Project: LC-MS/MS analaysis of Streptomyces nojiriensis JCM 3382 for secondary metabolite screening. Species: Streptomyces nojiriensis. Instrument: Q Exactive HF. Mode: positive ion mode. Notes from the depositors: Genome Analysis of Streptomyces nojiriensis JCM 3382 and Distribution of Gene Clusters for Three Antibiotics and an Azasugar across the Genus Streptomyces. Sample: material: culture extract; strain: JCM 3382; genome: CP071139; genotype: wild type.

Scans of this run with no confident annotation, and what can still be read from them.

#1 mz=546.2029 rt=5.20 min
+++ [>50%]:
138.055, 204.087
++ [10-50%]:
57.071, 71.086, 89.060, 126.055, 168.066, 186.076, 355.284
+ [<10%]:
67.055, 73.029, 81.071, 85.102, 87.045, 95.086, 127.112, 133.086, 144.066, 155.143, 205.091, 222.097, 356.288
Tentatively CC(=O)NC1C(OC2OC(CO)C(OC3OC(CO)C(O)C(O)C3O)C(O)C2O)OC(CO)C(O)C1O or a related isomer (C20H35NO16, [M+H]+).
Peaks:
  204.087 = C8H14NO5+
  186.076 = C8H12NO4+
  168.066 = C8H10NO3+
  155.143 = C10H19O+
  144.066 = C6H10NO3+
  138.055 = C7H8NO2+
  133.086 = C6H13O3+
  127.112 = C8H15O+
  126.055 = C6H8NO2+
  95.086 = C7H11+
  89.060 = C4H9O2+
  87.045 = C4H7O2+
  85.102 = C6H13+
  81.071 = C6H9+
  73.029 = C3H5O2+
  71.086 = C5H11+
  67.055 = C5H7+
  57.071 = C4H9+

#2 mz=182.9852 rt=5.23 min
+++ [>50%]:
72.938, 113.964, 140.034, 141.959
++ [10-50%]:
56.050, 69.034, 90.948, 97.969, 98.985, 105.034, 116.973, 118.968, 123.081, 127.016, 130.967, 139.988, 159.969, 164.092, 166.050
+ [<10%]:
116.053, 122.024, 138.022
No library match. Formula: undetermined.

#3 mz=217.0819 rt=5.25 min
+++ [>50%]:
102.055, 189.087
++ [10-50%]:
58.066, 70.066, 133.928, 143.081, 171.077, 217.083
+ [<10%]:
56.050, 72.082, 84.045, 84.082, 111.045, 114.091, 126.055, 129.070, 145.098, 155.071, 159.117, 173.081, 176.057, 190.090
C8H13N2O5+; most likely C8H12N2O5 as [M+H]+. No structure assigned.
Peaks:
  217.083 = C8H13N2O5+ (precursor)
  189.087 = C7H13N2O4+
  176.057 = C6H10NO5+
  171.077 = C7H11N2O3+
  145.098 = C6H13N2O2+
  143.081 = C6H11N2O2+
  126.055 = C6H8NO2+
  114.091 = C6H12NO+
  111.045 = C6H7O2+
  102.055 = C4H8NO2+
  84.082 = C5H10N+
  84.045 = C4H6NO+
  72.082 = C4H10N+
  70.066 = C4H8N+
  58.066 = C3H8N+
  56.050 = C3H6N+
Chance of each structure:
  19% 2-[4-(carboxymethyl)-3-oxopiperazin-1-yl]acetic acid, O=C(O)CN1CCN(CC(=O)O)C(=O)C1 as [M+H]+
  13% Ethylenediaminetriacetic acid, O=C(O)CNCCN(CC(=O)O)CC(=O)O as [M+H-H2O]+
  3% CC(C(=O)O)N1CC(C(=O)O)NCC1=O as [M+H]+ (in silico)
  65% not listed

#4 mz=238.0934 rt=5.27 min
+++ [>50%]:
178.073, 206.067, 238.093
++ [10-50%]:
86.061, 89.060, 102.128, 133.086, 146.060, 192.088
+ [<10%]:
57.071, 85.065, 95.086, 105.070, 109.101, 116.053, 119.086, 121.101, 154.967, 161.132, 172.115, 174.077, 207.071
Best ion formula, uncertain: C9H12N5O3+. This spectrum alone may not be enough to confirm it.
Peaks:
  238.093 = C9H12N5O3+ (precursor)
  206.067 = C8H8N5O2+
  192.088 = C8H10N5O+
  178.073 = C7H8N5O+
  89.060 = C4H9O2+
  86.061 = C4H8NO+
  85.065 = C5H9O+
  57.071 = C4H9+
Chance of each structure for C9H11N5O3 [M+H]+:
  12% Sepiapterin, CC(O)C(=O)C1=Nc2c([nH]c(N)nc2=O)NC1
  88% not listed

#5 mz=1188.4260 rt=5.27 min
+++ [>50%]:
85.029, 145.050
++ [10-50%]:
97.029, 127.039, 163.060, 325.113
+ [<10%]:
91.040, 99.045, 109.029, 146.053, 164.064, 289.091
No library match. Formula: undetermined. By mass alone: 127.039 C6H7O3+, 97.029 C5H5O2+, 85.029 C4H5O2+.

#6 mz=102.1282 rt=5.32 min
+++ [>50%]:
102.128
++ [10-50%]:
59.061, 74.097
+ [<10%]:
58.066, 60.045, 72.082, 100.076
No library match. Formula: undetermined. Losses from the precursor: C2H4 to 74.097.

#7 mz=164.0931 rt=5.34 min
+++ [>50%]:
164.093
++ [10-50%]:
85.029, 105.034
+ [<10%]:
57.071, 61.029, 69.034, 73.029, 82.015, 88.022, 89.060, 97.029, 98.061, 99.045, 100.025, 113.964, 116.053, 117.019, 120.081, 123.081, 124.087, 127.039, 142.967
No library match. Formula: undetermined. Losses from the precursor: C2H5NO2 to 89.060, C3H9NO2 to 73.029. By mass alone: 123.081 C8H11O+, 120.081 C8H10N+, 98.061 C5H8NO+, 89.060 C4H9O2+. Commonly read as 89.060 (polyethylene glycol unit), though other structures fit.

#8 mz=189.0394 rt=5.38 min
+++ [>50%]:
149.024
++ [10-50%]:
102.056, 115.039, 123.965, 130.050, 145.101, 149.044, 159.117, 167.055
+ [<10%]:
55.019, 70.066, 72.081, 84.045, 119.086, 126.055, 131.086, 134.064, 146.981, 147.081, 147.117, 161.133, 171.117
The ion is C7H9O6+. Another ion of the same compound would help confirm this. Some main peaks are unassigned, so the spectrum may be mixed.

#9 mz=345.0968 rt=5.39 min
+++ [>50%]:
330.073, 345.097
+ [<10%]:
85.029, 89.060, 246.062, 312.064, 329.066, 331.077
The ion is C18H17O7+.

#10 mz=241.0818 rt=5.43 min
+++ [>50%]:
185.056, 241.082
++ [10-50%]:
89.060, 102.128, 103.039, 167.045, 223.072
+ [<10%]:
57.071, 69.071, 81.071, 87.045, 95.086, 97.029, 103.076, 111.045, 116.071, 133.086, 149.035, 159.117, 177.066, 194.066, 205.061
[M+H]+ of C10H12N2O5; best candidate, uncertain: Cc1cn2c(nc1=O)OC1C(O)C(CO)OC12.
Peaks:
  241.082 = C10H13N2O5+ (precursor)
  223.072 = C10H11N2O4+
  205.061 = C10H9N2O3+
  185.056 = C7H9N2O4+
  177.066 = C9H9N2O2+
  167.045 = C7H7N2O3+
  149.035 = C7H5N2O2+
  116.071 = C5H10NO2+
  111.045 = C6H7O2+
  103.039 = C4H7O3+
  97.029 = C5H5O2+
  95.086 = C7H11+
  89.060 = C4H9O2+
  87.045 = C4H7O2+
  81.071 = C6H9+
  69.071 = C5H9+
  57.071 = C4H9+
Chance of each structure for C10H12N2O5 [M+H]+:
  63% Cc1cn2c(nc1=O)OC1C(O)C(CO)OC12
  37% not listed

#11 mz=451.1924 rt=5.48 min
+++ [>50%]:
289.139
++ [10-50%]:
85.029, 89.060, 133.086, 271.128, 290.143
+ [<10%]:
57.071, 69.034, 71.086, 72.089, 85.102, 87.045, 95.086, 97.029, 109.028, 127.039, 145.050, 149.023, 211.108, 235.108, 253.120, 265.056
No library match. Formula: undetermined. Losses from the precursor: C6H10O5 to 289.139. By mass alone: 133.086 C6H13O3+, 127.039 C6H7O3+, 95.086 C7H11+, 89.060 C4H9O2+, 87.045 C4H7O2+, 85.102 C6H13+, 85.029 C4H5O2+.

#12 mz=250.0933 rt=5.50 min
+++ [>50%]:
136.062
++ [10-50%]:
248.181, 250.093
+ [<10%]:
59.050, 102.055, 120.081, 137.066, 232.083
The ion is C10H12N5O3+.
Peaks:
  250.093 = C10H12N5O3+ (precursor)
  136.062 = C5H6N5+
  120.081 = C8H10N+
Chance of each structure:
  30% Adenosine, Nc1ncnc2c1ncn2C1OC(CO)C(O)C1O as [M+H-H2O]+
  7% Nc1ncnc2c1ncn2C1OC(CO)=CC1O as [M+H]+
  5% 5-(6-aminopurin-9-yl)-3-hydroxyoxolane-2-carbaldehyde, Nc1ncnc2c1ncn2C1CC(O)C(C=O)O1 as [M+H]+
  58% not listed

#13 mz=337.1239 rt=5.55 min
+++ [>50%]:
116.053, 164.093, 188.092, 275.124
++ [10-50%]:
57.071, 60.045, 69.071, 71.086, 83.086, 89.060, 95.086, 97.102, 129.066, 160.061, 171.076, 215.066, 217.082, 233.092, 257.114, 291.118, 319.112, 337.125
C12H21N2O9+; most likely C12H20N2O9 as [M+H]+. No structure assigned.
Peaks:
  337.125 = C12H21N2O9+ (precursor)
  275.124 = C11H19N2O6+
  257.114 = C11H17N2O5+
  217.082 = C8H13N2O5+
  215.066 = C8H11N2O5+
  188.092 = C8H14NO4+
  171.076 = C7H11N2O3+
  164.093 = C6H14NO4+
  160.061 = C6H10NO4+
  129.066 = C5H9N2O2+
  97.102 = C7H13+
  95.086 = C7H11+
  89.060 = C4H9O2+
  83.086 = C6H11+
  71.086 = C5H11+
  69.071 = C5H9+
  60.045 = C2H6NO+
  57.071 = C4H9+

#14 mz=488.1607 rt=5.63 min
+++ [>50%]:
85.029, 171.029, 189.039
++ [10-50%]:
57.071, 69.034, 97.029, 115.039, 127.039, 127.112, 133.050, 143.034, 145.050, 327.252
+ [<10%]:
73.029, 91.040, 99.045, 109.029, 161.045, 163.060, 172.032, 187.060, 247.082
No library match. Formula: undetermined. By mass alone: 127.112 C8H15O+, 127.039 C6H7O3+, 115.039 C5H7O3+, 109.029 C6H5O2+, 99.045 C5H7O2+, 97.029 C5H5O2+, 91.040 C3H7O3+, 85.029 C4H5O2+.

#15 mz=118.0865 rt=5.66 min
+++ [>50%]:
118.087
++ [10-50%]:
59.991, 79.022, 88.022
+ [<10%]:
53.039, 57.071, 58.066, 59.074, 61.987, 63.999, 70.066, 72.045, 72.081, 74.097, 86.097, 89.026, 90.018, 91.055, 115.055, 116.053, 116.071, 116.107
Best ion formula, uncertain: C5H12NO2+.

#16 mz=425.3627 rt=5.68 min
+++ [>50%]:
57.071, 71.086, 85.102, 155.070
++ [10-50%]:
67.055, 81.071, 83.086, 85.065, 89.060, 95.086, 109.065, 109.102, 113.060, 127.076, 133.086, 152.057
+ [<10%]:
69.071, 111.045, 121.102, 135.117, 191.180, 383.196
Tentatively DINCH, CC(C)CCCCCCOC(=O)C1CCCCC1C(=O)OCCCCCCC(C)C or a related isomer (C26H48O4, [M+H]+).
Peaks:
  191.180 = C14H23+
  155.070 = C8H11O3+
  135.117 = C10H15+
  127.076 = C7H11O2+
  121.102 = C9H13+
  113.060 = C6H9O2+
  111.045 = C6H7O2+
  109.102 = C8H13+
  109.065 = C7H9O+
  95.086 = C7H11+
  85.102 = C6H13+
  85.065 = C5H9O+
  83.086 = C6H11+
  81.071 = C6H9+
  71.086 = C5H11+
  69.071 = C5H9+
  67.055 = C5H7+
  57.071 = C4H9+

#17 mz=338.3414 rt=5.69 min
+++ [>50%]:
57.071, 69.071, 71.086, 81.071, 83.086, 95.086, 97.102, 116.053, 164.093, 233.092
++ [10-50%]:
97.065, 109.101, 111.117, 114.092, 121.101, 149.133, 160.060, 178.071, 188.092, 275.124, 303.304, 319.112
Best ion formula, uncertain: C22H44NO+.
Peaks:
  149.133 = C11H17+
  121.101 = C9H13+
  114.092 = C6H12NO+
  111.117 = C8H15+
  109.101 = C8H13+
  97.102 = C7H13+
  97.065 = C6H9O+
  95.086 = C7H11+
  83.086 = C6H11+
  81.071 = C6H9+
  71.086 = C5H11+
  69.071 = C5H9+
  57.071 = C4H9+

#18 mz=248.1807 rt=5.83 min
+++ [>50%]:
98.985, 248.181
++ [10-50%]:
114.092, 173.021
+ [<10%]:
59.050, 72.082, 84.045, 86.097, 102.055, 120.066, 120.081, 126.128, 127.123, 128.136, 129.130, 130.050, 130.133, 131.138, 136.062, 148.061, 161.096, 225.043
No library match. Formula: undetermined. By mass alone: 127.123 C7H15N2+, 126.128 C8H16N+, 114.092 C6H12NO+, 86.097 C5H12N+.

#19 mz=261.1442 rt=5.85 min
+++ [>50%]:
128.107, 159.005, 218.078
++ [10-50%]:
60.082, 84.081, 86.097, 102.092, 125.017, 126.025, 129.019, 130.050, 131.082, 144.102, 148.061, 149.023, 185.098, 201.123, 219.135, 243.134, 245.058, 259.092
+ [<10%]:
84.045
Best ion formula, uncertain: C11H21N2O5+. Another ion of the same compound would help confirm this.
Peaks:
  243.134 = C11H19N2O4+
  219.135 = C9H19N2O4+
  201.123 = C9H17N2O3+
  148.061 = C5H10NO4+
  144.102 = C7H14NO2+
  131.082 = C5H11N2O2+
  130.050 = C5H8NO3+
  129.019 = C5H5O4+
  128.107 = C7H14NO+
  102.092 = C5H12NO+
  86.097 = C5H12N+
  84.081 = C5H10N+
  84.045 = C4H6NO+
  60.082 = C3H10N+

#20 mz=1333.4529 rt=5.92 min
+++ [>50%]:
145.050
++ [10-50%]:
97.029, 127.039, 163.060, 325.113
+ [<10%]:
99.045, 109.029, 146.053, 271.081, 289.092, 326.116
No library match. Formula: undetermined. By mass alone: 127.039 C6H7O3+, 97.029 C5H5O2+.

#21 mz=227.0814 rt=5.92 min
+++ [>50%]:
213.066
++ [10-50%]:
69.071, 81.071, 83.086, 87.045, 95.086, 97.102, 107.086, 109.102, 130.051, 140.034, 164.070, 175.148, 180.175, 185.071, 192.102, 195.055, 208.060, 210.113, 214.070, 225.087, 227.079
C13H11N2O2+; most likely C13H10N2O2 as [M+H]+. No structure assigned.

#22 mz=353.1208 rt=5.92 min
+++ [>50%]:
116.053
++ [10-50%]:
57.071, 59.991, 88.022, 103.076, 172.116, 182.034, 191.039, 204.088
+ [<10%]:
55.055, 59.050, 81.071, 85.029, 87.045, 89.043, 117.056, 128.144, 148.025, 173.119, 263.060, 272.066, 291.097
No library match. Formula: undetermined. By mass alone: 103.076 C5H11O2+, 85.029 C4H5O2+.
